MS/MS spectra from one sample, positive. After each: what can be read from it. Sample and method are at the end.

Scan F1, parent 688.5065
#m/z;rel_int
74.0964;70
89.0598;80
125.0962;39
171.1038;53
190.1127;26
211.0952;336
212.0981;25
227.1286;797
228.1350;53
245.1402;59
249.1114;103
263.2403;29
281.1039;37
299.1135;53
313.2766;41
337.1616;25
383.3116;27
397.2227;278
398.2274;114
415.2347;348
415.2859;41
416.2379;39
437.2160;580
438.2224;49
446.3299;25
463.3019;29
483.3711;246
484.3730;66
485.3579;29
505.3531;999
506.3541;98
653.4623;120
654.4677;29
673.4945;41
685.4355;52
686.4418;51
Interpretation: Fragments with one fitting formula: 89.0598 C4H9O2+, 74.0964 C4H12N+. No formula scored well. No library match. RT 52.7 min.

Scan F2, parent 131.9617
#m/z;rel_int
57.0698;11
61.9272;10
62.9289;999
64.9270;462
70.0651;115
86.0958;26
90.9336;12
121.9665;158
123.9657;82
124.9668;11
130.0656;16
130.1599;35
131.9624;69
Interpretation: Reads as inorganic or metal-containing ion. RT 52.5 min.

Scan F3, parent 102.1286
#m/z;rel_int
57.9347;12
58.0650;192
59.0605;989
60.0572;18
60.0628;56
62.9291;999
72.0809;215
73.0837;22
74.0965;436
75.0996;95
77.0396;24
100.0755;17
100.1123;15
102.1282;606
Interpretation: C6H16N+; most likely C6H15N as [M+H]+. No structure assigned. Some main peaks are unassigned, so the spectrum may be mixed. RT 52.6 min.

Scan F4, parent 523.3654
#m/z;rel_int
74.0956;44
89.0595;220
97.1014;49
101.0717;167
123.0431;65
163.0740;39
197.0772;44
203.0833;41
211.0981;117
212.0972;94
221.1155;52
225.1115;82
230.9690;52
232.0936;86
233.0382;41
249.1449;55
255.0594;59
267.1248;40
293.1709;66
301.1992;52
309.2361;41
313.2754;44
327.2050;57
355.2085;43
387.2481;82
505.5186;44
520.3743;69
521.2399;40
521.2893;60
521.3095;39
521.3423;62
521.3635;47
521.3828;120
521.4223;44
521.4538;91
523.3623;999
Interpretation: Fragments with one fitting formula: 101.0717 C4H9N2O+, 97.1014 C7H13+, 89.0595 C4H9O2+, 74.0956 C4H12N+. Commonly read as 89.0595 (polyethylene glycol unit), though other structures fit. No formula scored well. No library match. RT 52.7 min.

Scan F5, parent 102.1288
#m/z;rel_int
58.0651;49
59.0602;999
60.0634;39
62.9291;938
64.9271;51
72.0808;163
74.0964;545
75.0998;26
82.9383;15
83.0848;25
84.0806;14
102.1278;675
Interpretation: C6H16N+; most likely C6H15N as [M+H]+. No structure assigned. Some main peaks are unassigned, so the spectrum may be mixed. RT 52.4 min.

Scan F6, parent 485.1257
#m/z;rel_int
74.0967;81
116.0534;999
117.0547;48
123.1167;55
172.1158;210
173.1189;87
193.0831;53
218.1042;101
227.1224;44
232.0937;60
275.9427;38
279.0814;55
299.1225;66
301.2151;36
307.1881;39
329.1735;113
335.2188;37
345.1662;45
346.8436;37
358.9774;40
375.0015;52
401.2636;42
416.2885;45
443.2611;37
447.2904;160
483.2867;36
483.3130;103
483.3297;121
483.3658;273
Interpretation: Fragments with one fitting formula: 123.1167 C9H15+, 74.0967 C4H12N+. No formula scored well. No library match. RT 52.7 min.

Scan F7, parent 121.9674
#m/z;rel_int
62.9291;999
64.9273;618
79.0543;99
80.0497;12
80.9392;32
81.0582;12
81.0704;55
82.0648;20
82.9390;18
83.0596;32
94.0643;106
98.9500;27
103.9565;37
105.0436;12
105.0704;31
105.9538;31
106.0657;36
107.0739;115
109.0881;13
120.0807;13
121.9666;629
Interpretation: No formula scored well. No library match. RT 52.4 min.

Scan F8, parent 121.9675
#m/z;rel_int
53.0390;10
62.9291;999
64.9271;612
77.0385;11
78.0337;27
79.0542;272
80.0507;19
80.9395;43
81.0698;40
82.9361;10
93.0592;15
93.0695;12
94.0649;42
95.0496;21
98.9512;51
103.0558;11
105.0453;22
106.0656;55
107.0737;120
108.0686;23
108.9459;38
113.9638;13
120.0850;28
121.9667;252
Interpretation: Reads as inorganic or metal-containing ion. RT 52.4 min.

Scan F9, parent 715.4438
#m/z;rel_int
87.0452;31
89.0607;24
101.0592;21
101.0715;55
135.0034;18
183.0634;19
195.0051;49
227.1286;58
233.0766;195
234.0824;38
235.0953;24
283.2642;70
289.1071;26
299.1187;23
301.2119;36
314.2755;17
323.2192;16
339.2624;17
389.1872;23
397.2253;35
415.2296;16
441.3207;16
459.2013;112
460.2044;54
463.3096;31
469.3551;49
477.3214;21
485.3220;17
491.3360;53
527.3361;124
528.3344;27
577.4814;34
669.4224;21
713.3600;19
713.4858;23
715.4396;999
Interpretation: Fragments with one fitting formula: 101.0715 C4H9N2O+, 89.0607 C4H9O2+, 87.0452 C4H7O2+. No formula scored well. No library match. RT 52.6 min.

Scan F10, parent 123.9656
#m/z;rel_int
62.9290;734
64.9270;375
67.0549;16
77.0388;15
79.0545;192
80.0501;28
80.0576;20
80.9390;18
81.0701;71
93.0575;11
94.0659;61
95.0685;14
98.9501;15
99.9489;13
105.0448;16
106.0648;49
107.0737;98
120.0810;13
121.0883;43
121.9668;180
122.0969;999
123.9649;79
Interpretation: No formula scored well. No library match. RT 52.4 min.

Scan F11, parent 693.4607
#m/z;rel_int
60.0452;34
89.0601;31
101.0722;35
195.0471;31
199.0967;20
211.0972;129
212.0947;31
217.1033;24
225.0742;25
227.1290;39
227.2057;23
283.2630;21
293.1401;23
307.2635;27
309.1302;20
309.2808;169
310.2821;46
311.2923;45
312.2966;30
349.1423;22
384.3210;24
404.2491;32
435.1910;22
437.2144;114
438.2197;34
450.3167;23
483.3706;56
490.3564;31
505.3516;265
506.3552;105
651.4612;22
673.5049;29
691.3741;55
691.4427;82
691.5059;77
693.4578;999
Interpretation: Fragments with one fitting formula: 101.0722 C4H9N2O+, 89.0601 C4H9O2+, 60.0452 C2H6NO+. No formula scored well. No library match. RT 52.5 min.

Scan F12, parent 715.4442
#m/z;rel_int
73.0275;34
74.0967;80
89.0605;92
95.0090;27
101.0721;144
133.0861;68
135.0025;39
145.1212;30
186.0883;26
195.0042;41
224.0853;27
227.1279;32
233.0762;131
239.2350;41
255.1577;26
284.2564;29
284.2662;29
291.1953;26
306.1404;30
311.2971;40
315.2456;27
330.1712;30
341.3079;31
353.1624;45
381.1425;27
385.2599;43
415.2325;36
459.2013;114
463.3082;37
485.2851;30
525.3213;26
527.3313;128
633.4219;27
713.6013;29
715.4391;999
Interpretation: Fragments with one fitting formula: 101.0721 C4H9N2O+, 89.0605 C4H9O2+, 74.0967 C4H12N+, 73.0275 C3H5O2+. Commonly read as 89.0605 (polyethylene glycol unit), though other structures fit. No formula scored well. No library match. RT 52.6 min.

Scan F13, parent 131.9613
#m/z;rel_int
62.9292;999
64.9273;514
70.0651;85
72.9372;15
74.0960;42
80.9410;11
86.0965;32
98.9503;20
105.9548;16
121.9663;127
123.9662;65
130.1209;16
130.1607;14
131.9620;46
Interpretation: Reads as inorganic or metal-containing ion. RT 52.6 min.

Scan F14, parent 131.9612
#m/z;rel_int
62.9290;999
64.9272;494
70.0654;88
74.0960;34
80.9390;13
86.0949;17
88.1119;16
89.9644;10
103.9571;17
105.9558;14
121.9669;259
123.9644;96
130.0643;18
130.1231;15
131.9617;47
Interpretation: Reads as inorganic or metal-containing ion. RT 52.6 min.

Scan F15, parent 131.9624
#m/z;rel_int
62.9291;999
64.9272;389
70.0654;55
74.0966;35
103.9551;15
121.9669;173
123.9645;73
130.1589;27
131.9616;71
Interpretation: Reads as inorganic or metal-containing ion. RT 52.5 min.

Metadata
MS platform: maXis
Run type: blank
Project: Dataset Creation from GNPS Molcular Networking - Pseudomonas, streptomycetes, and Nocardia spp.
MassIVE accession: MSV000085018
